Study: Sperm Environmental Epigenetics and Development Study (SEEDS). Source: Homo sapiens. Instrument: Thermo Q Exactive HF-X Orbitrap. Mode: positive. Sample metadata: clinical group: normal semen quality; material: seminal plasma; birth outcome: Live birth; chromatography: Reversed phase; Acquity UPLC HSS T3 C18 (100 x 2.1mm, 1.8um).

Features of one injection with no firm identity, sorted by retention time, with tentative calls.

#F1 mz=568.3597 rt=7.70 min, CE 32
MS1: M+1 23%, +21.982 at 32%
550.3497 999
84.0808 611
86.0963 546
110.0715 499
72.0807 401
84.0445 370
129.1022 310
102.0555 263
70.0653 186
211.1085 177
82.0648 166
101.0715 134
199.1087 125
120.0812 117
Precursor loses H2O to 550.3497. By mass alone: 129.1022 C6H13N2O+, 120.0812 C8H10N+, 110.0715 C5H8N3+, 102.0555 C4H8NO2+, 101.0715 C4H9N2O+, 86.0963 C5H12N+, 84.0808 C5H10N+, 84.0445 C4H6NO+, 82.0648 C5H8N+, 72.0807 C4H10N+, 70.0653 C4H8N+. Possible markers: 110.0715 (histidine immonium), 86.0963 (leucine or isoleucine immonium), 84.0808 (lysine or pipecolate immonium). No confident formula. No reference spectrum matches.

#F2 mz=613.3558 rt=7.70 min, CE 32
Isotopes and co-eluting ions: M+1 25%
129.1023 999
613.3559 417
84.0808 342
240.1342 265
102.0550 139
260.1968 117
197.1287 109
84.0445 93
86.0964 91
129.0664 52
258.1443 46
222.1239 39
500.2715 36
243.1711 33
C28H49N6O9+; most likely C28H48N6O9 as [M+H]+. No structure assigned.
Peak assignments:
m/z 613.3559 C28H49N6O9+ precursor
m/z 260.1968 C12H26N3O3+
m/z 258.1443 C11H20N3O4+
m/z 240.1342 C11H18N3O3+
m/z 197.1287 C10H17N2O2+
m/z 129.1023 C6H13N2O+
m/z 129.0664 C5H9N2O2+
m/z 102.0550 C4H8NO2+
m/z 86.0964 C5H12N+
m/z 84.0808 C5H10N+
m/z 84.0445 C4H6NO+

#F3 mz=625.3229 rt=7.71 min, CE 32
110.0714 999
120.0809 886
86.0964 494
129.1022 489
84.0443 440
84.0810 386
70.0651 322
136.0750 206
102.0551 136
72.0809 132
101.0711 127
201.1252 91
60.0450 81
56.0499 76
By mass alone: 129.1022 C6H13N2O+, 120.0809 C8H10N+, 110.0714 C5H8N3+, 102.0551 C4H8NO2+, 101.0711 C4H9N2O+, 86.0964 C5H12N+, 84.0810 C5H10N+, 84.0443 C4H6NO+, 72.0809 C4H10N+, 70.0651 C4H8N+, 60.0450 C2H6NO+, 56.0499 C3H6N+. Possible markers: 120.0809 (phenylalanine immonium), 110.0714 (histidine immonium), 86.0964 (leucine or isoleucine immonium). Formula candidates: C33H45N4O8+ (94% of fragment height). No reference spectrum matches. The spectrum may be mixed.

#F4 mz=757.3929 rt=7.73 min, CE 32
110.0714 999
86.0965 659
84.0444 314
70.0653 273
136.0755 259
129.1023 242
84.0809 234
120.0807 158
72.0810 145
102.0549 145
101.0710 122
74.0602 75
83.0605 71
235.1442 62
By mass alone: 136.0755 C8H10NO+, 129.1023 C6H13N2O+, 120.0807 C8H10N+, 110.0714 C5H8N3+, 102.0549 C4H8NO2+, 101.0710 C4H9N2O+, 86.0965 C5H12N+, 84.0809 C5H10N+, 84.0444 C4H6NO+, 83.0605 C4H7N2+, 74.0602 C3H8NO+, 72.0810 C4H10N+, 70.0653 C4H8N+. Possible markers: 136.0755 (tyrosine immonium), 120.0807 (phenylalanine immonium), 110.0714 (histidine immonium). No confident formula. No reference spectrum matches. The spectrum may be mixed.

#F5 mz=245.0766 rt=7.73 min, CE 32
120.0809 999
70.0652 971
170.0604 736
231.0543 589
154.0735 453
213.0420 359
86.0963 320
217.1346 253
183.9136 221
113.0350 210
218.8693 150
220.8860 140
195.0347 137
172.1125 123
Best ion formula, uncertain: C9H13N2O6+. The call may need more than this one scan. The spectrum may be mixed.

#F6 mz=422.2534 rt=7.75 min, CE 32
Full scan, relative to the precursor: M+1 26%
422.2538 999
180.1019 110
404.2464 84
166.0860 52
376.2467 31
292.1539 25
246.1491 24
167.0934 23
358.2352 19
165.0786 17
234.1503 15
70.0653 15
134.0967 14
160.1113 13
Best ion formula, uncertain: C23H36NO6+.
Peak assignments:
m/z 422.2538 C23H36NO6+ precursor
m/z 292.1539 C16H22NO4+
m/z 246.1491 C15H20NO2+
m/z 180.1019 C10H14NO2+
m/z 167.0934 C9H13NO2+•
m/z 166.0860 C9H12NO2+
m/z 165.0786 C9H11NO2+•
m/z 160.1113 C11H14N+
m/z 134.0967 C9H12N+
m/z 70.0653 C4H8N+

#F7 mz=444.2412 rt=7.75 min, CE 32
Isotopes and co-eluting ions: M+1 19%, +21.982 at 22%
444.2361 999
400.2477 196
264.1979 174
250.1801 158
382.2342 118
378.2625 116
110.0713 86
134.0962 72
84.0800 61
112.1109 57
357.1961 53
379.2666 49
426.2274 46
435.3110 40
By mass alone: 134.0962 C9H12N+, 110.0713 C5H8N3+. Possible markers: 110.0713 (histidine immonium). No confident formula. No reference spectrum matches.

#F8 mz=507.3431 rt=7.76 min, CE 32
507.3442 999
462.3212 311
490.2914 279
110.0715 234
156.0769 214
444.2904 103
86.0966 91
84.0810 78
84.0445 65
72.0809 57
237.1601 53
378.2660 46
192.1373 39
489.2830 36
Precursor loses CH3NO to 462.3212. By mass alone: 156.0769 C6H10N3O2+, 110.0715 C5H8N3+, 86.0966 C5H12N+, 84.0810 C5H10N+, 84.0445 C4H6NO+, 72.0809 C4H10N+. Possible markers: 110.0715 (histidine immonium), 86.0966 (leucine or isoleucine immonium), 84.0810 (lysine or pipecolate immonium). No confident formula. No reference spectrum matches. The spectrum may be mixed.

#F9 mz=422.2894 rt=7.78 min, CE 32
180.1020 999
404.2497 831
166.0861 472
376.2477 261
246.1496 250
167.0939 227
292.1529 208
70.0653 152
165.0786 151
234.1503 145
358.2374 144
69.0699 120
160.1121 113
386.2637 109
Best ion formula, uncertain: C24H40NO5+. A better scan would help confirm this. The spectrum may be mixed.
Peak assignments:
m/z 376.2477 C22H34NO4+ (loss of C2H6O)
m/z 358.2374 C22H32NO3+ (loss of C2H8O2)
m/z 246.1496 C15H20NO2+
m/z 180.1020 C10H14NO2+
m/z 167.0939 C9H13NO2+•
m/z 166.0861 C9H12NO2+
m/z 165.0786 C9H11NO2+•
m/z 160.1121 C11H14N+
m/z 70.0653 C4H8N+
m/z 69.0699 C5H9+

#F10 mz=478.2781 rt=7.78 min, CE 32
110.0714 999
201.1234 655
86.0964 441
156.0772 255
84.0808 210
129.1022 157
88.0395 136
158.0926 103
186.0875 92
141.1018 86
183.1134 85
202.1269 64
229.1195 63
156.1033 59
By mass alone: 158.0926 C6H12N3O2+, 156.0772 C6H10N3O2+, 129.1022 C6H13N2O+, 110.0714 C5H8N3+, 88.0395 C3H6NO2+, 86.0964 C5H12N+, 84.0808 C5H10N+. Possible markers: 110.0714 (histidine immonium), 86.0964 (leucine or isoleucine immonium), 84.0808 (lysine or pipecolate immonium). No confident formula. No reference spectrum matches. The spectrum may be mixed.

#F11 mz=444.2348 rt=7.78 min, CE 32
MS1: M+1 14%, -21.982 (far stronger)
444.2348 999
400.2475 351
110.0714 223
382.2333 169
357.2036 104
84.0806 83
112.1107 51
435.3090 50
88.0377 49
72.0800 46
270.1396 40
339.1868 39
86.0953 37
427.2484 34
Best ion formula, uncertain: C23H35NNaO6+. This ion alone may not settle the call.

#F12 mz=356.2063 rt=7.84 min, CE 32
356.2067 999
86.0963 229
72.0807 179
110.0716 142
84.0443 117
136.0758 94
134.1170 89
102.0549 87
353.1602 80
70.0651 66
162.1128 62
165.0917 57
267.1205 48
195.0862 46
By mass alone: 165.0917 C10H13O2+, 162.1128 C7H16NO3+, 136.0758 C8H10NO+, 110.0716 C5H8N3+, 102.0549 C4H8NO2+, 86.0963 C5H12N+, 84.0443 C4H6NO+, 72.0807 C4H10N+, 70.0651 C4H8N+. Possible markers: 136.0758 (tyrosine immonium), 110.0716 (histidine immonium), 86.0963 (leucine or isoleucine immonium). No confident formula. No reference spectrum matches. The spectrum may be mixed.

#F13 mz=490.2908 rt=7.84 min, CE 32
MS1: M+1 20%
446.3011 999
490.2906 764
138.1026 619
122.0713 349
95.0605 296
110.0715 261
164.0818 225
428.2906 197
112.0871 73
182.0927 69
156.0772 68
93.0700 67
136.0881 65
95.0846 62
C26H40N3O6+; most likely C26H39N3O6 as [M+H]+. No structure assigned. Likely class: Carboxylic acids and derivatives. A better scan would help confirm this.
Peak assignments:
m/z 490.2906 C26H40N3O6+ precursor
m/z 446.3011 C25H40N3O4+ (loss of CO2)
m/z 428.2906 C25H38N3O3+ (loss of CH2O3)
m/z 182.0927 C8H12N3O2+
m/z 164.0818 C8H10N3O+
m/z 156.0772 C6H10N3O2+
m/z 138.1026 C7H12N3+
m/z 122.0713 C6H8N3+
m/z 112.0871 C5H10N3+
m/z 110.0715 C5H8N3+
m/z 95.0605 C5H7N2+
m/z 93.0700 C7H9+

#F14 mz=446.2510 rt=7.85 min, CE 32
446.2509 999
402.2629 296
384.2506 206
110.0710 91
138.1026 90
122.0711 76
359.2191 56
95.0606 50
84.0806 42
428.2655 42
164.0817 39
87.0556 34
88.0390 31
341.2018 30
C23H37NNaO6+; most likely C23H37NO6 as [M+Na]+. No structure assigned. This ion alone may not settle the call. The spectrum may be mixed.
Peak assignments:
m/z 446.2509 C23H37NNaO6+ precursor
m/z 402.2629 C22H37NNaO4+ (loss of CO2)
m/z 384.2506 C22H35NNaO3+ (loss of CH2O3)
m/z 359.2191 C20H32NaO4+ (loss of C3H5NO2)
m/z 88.0390 C3H6NO2+
m/z 84.0806 C5H10N+

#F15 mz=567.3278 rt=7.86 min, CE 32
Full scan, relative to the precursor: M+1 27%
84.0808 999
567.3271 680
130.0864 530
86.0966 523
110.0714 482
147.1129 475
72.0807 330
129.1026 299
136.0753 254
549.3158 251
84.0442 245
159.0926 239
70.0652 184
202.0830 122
By mass alone: 147.1129 C6H15N2O2+, 130.0864 C6H12NO2+, 129.1026 C6H13N2O+, 110.0714 C5H8N3+, 86.0966 C5H12N+, 84.0808 C5H10N+, 84.0442 C4H6NO+, 72.0807 C4H10N+, 70.0652 C4H8N+. Possible markers: 110.0714 (histidine immonium), 86.0966 (leucine or isoleucine immonium), 84.0808 (lysine or pipecolate immonium). No confident formula. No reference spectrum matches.

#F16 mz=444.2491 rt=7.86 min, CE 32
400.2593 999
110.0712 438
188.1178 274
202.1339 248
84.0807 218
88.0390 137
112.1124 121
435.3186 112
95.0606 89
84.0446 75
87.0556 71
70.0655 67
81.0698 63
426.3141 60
Best ion formula, uncertain: C24H34N3O5+. This ion alone may not settle the call. The spectrum may be mixed.
Peak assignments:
m/z 400.2593 C23H34N3O3+ (loss of CO2)
m/z 202.1339 C12H16N3+
m/z 188.1178 C11H14N3+
m/z 112.1124 C7H14N+
m/z 110.0712 C5H8N3+
m/z 95.0606 C5H7N2+
m/z 88.0390 C3H6NO2+
m/z 87.0556 C3H7N2O+
m/z 84.0807 C5H10N+
m/z 84.0446 C4H6NO+
m/z 81.0698 C6H9+
m/z 70.0655 C4H8N+

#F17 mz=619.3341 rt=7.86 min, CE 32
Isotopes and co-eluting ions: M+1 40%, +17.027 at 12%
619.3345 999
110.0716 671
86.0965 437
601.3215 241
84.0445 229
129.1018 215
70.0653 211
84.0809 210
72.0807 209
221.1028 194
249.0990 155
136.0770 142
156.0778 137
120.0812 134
By mass alone: 120.0812 C8H10N+, 110.0716 C5H8N3+, 86.0965 C5H12N+, 84.0809 C5H10N+, 84.0445 C4H6NO+, 72.0807 C4H10N+, 70.0653 C4H8N+. Possible markers: 120.0812 (phenylalanine immonium), 110.0716 (histidine immonium), 86.0965 (leucine or isoleucine immonium). Formula candidates: C31H47N4O9+ (92% of fragment height). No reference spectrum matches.

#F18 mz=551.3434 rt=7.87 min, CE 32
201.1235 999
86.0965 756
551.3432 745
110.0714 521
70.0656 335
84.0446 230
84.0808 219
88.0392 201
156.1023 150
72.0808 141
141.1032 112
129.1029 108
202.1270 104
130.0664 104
Formula candidates: C28H47N4O7+ (85% of fragment height). If right, neutral C28H46N4O7, [M+H]+. Under C28H47N4O7+: peaks explained: 201.1235 C9H17N2O3+, 156.1023 C8H14NO2+, 141.1032 C7H13N2O+, 129.1029 C6H13N2O+, 110.0714 C5H8N3+, 88.0392 C3H6NO2+, 86.0965 C5H12N+, 84.0808 C5H10N+, 84.0446 C4H6NO+, 72.0808 C4H10N+, 70.0656 C4H8N+. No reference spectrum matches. The spectrum may be mixed.

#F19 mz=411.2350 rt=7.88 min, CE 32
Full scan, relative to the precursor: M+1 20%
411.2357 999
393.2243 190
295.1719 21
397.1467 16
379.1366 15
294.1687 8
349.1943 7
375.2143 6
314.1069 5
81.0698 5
C20H36NaO7+; most likely C20H36O7 as [M+Na]+. No structure assigned.
Peak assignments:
m/z 411.2357 C20H36NaO7+ precursor
m/z 393.2243 C20H34NaO6+ (loss of H2O)

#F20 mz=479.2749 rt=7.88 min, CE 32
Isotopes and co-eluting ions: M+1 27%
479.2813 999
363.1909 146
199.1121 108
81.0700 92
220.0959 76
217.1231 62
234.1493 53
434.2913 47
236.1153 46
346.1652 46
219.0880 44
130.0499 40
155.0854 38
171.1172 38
Formula candidates: C25H39N2O7+ (80% of fragment height). If right, neutral C25H38N2O7, [M+H]+. Under C25H39N2O7+: peaks explained: 363.1909 C19H27N2O5+, 346.1652 C19H24NO5+, 234.1493 C14H20NO2+, 217.1231 C14H17O2+, 199.1121 C14H15O+, 171.1172 C13H15+, 155.0854 C12H11+, 130.0499 C5H8NO3+, 81.0700 C6H9+. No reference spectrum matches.

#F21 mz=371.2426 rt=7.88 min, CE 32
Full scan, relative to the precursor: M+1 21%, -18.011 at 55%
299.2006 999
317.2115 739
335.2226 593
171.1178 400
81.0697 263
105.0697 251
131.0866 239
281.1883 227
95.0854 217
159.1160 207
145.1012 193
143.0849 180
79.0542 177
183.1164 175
Tentatively 15(R),19(R)-hydroxy Prostaglandin F2-alpha, CC(O)CCCC(O)C=CC1C(O)CC(O)C1CC=CCCCC(=O)O or a related isomer (C20H34O6, [M+H]+).
Peak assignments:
m/z 335.2226 C20H31O4+ (loss of 2 H2O)
m/z 317.2115 C20H29O3+ (loss of 3 H2O)
m/z 299.2006 C20H27O2+ (loss of H8O4)
m/z 183.1164 C14H15+
m/z 171.1178 C13H15+
m/z 159.1160 C12H15+
m/z 145.1012 C11H13+
m/z 143.0849 C11H11+
m/z 105.0697 C8H9+
m/z 95.0854 C7H11+
m/z 81.0697 C6H9+
m/z 79.0542 C6H7+

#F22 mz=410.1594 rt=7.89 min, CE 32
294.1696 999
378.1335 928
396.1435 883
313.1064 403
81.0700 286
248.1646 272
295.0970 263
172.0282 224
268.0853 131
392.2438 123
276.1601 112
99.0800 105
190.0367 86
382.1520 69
Precursor loses CH4O to 378.1335. By mass alone: 81.0700 C6H9+. No confident formula. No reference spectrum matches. The spectrum may be mixed.

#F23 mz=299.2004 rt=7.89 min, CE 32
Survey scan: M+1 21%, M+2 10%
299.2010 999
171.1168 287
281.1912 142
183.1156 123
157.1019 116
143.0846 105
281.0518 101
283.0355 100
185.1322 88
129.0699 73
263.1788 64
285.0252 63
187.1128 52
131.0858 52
Precursor loses H2O to 281.1912, 2 H2O to 263.1788. By mass alone: 171.1168 C13H15+, 157.1019 C12H13+, 131.0858 C10H11+, 129.0699 C10H9+. No confident formula. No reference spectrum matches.

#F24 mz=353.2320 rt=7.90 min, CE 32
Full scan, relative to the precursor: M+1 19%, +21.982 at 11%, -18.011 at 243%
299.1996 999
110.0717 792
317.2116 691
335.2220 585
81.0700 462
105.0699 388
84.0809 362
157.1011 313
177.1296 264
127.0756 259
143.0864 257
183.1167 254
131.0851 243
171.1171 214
Precursor loses H2O to 335.2220, 2 H2O to 317.2116, 3 H2O to 299.1996. By mass alone: 171.1171 C13H15+, 131.0851 C10H11+, 127.0756 C7H11O2+, 110.0717 C5H8N3+, 105.0699 C8H9+, 84.0809 C5H10N+, 81.0700 C6H9+. Possible markers: 110.0717 (histidine immonium), 84.0809 (lysine or pipecolate immonium). No confident formula. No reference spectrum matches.

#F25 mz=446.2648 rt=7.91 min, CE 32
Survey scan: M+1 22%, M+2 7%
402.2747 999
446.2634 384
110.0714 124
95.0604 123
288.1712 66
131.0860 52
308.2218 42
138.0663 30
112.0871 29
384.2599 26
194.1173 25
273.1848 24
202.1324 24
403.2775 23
Best ion formula, uncertain: C24H36N3O5+.
Peak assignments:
m/z 446.2634 C24H36N3O5+ precursor
m/z 402.2747 C23H36N3O3+ (loss of CO2)
m/z 308.2218 C18H30NO3+
m/z 288.1712 C16H22N3O2+
m/z 131.0860 C10H11+
m/z 110.0714 C5H8N3+
m/z 95.0604 C5H7N2+

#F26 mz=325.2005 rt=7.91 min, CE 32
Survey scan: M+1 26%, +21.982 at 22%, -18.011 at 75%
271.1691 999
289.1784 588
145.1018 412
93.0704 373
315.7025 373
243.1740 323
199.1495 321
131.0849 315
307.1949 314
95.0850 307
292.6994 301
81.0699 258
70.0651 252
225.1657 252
Precursor loses 2 H2O to 289.1784, 3 H2O to 271.1691. By mass alone: 145.1018 C11H13+, 95.0850 C7H11+, 93.0704 C7H9+, 81.0699 C6H9+, 70.0651 C4H8N+. Possible markers: 70.0651 (proline immonium). No confident formula. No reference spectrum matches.

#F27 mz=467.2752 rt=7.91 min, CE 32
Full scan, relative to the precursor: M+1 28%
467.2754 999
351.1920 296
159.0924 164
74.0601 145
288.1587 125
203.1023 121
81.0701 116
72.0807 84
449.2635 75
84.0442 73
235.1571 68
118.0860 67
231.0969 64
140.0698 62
Formula candidates: C24H39N2O7+ (91% of fragment height). If right, neutral C24H38N2O7, [M+H]+. Under C24H39N2O7+: main product ions: 449.2635 C24H37N2O6+, 351.1920 C18H27N2O5+, 288.1587 C17H22NO3+, 231.0969 C9H15N2O5+, 203.1023 C8H15N2O4+, 159.0924 C10H11N2+, 140.0698 C7H10NO2+, 118.0860 C5H12NO2+, 84.0442 C4H6NO+, 81.0701 C6H9+, 74.0601 C3H8NO+, 72.0807 C4H10N+. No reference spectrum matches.

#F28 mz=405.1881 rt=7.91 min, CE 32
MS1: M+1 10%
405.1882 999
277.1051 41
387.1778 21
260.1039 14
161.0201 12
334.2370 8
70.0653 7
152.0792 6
Precursor loses H2O to 387.1778. By mass alone: 70.0653 C4H8N+. Possible markers: 70.0653 (proline immonium). No confident formula. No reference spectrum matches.

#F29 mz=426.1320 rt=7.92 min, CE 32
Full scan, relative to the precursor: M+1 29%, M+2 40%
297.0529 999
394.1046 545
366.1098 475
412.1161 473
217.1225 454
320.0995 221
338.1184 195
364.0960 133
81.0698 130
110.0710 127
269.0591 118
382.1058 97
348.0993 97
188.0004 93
By mass alone: 110.0710 C5H8N3+, 81.0698 C6H9+. No confident formula. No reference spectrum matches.
